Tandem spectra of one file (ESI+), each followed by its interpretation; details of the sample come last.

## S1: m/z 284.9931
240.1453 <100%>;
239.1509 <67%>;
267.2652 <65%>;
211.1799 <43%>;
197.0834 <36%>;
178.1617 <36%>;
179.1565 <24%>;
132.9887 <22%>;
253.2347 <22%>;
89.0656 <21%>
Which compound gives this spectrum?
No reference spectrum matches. No formula scored well. tR 3.4 min.

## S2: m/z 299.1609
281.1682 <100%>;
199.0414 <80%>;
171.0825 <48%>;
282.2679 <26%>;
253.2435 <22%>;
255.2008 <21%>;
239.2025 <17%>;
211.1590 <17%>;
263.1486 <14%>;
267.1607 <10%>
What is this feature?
Ion formula probably C17H24NaO3+. Another ion of the same compound would help confirm this. Much of the strong signal is not assigned to this ion. tR 4.5 min.

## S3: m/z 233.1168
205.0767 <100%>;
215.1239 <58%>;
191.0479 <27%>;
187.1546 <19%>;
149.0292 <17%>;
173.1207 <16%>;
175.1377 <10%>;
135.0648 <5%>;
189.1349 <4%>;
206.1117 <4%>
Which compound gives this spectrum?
Composition C14H17O3+; not identified further. This scan alone may not settle the call. Much of the strong signal is not assigned to this ion. tR 4.6 min.

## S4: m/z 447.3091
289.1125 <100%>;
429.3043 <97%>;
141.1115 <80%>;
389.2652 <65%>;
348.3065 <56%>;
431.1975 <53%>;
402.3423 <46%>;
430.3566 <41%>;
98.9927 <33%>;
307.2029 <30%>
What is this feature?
Ion formula probably C27H43O5+. Much of the strong signal is not assigned to this ion. tR 6.7 min.

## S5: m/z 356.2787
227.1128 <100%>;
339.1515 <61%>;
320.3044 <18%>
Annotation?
Ion formula probably C20H38NO4+. Much of the strong signal is not assigned to this ion. tR 15.1 min.

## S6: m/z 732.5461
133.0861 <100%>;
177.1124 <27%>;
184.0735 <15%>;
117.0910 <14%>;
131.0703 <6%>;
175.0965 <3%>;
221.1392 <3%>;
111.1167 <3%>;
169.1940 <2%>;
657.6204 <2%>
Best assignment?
Fragments: 177.1124 C8H17O4+, 133.0861 C6H13O3+, 131.0703 C6H11O3+, 117.0910 C6H13O2+. Tentatively CCCCCCCCCCCCOCCOCCOCCOCCOCCOCCOCCOCCOCCOCCOCCOCCO or a related isomer (C36H74O13, [M+NH4]+). Class: Organooxygen compounds. tR 17.2 min.
Possible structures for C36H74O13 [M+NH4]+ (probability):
- CCCCCCCCCCCCOCCOCCOCCOCCOCCOCCOCCOCCOCCOCCOCCOCCO (56%)
- none of these (44%)

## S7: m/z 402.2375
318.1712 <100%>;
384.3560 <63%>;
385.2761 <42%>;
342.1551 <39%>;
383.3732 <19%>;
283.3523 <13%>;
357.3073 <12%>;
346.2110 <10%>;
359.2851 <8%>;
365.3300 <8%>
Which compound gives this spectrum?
Ion formula probably C22H32N3O4+. tR 18.1 min.

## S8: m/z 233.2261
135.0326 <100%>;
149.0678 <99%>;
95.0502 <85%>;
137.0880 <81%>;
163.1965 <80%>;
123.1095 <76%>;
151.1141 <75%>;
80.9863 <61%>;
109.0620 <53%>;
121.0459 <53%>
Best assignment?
Composition C17H29+; not identified further. This scan alone may not settle the call. Much of the strong signal is not assigned to this ion. tR 18.8 min.

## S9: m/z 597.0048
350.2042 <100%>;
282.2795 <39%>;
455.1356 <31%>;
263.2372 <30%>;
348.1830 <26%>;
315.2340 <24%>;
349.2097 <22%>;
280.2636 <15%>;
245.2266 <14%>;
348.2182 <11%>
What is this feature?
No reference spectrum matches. No formula scored well. tR 25.1 min.

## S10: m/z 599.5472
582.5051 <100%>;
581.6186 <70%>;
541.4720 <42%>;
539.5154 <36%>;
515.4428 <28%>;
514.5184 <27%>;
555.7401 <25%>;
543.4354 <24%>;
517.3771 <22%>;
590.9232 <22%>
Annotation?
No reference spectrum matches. No formula scored well. tR 27.7 min.

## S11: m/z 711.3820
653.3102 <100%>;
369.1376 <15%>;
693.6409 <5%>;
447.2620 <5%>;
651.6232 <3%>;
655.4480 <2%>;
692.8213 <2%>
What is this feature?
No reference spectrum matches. Candidate ion formulas, none certain: C39H55N2O10+ (score 0.10, explains 63%). tR 28.7 min.

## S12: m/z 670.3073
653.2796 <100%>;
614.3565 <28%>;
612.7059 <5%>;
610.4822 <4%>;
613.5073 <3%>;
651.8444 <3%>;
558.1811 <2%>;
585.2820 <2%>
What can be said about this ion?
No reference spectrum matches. No formula scored well. tR 28.7 min.

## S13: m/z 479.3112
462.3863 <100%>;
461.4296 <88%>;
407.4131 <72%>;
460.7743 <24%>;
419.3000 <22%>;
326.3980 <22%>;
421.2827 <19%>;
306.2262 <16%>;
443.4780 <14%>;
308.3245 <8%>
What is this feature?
Ion formula probably C29H44NaO4+. Another ion of the same compound would help confirm this. tR 29.6 min.

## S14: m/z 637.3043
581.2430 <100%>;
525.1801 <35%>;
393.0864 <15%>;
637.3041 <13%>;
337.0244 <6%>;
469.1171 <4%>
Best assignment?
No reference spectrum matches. Candidate ion formulas, none certain: C27H50NaO15+ (score 0.25, explains 100%). Neutral losses: C4H8 to 581.2430. tR 31.4 min.

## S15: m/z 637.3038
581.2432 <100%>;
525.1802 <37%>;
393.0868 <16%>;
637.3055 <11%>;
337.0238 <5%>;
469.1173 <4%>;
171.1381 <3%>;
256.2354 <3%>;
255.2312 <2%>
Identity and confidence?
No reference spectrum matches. Candidate ion formulas, none certain: C29H49O15+ (score 0.83, explains 89%); C27H50NaO15+ (score 0.10, explains 92%). Top candidate: [M+H]+ of C29H48O15. Under C29H49O15+: main product ions: 581.2432 C25H41O15+, 525.1802 C21H33O15+, 393.0868 C11H21O15+. Neutral losses: C4H8 to 581.2432. tR 34.9 min.

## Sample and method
Organism: Homo sapiens
Acquired on: LTQ Orbitrap Velos
Sample: material: Calu-3 2B4 cells; time: 12 hours; treatment: MERS-CoV delta35 mutant infection; method: lipidomics, positive mode
Dataset: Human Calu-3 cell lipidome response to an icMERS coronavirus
